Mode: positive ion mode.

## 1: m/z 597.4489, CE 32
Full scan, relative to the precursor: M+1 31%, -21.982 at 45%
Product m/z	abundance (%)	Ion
80.9483	4.28
154.0939	2.18
169.0500	2.26	C8H9O4+
184.0756	2.57
302.8033	3.17
319.2249	12.71	C18H32NaO3+
597.4496	100.00	C36H62NaO5+ precursor
Interpretation: Ion formula probably C36H62NaO5+. Another ion of the same compound would help confirm this. Estimated probability 0.54. Eluted at 1041 s.

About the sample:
Organism: Homo sapiens
Instrument: Thermo Q Exactive HF-X Orbitrap
Run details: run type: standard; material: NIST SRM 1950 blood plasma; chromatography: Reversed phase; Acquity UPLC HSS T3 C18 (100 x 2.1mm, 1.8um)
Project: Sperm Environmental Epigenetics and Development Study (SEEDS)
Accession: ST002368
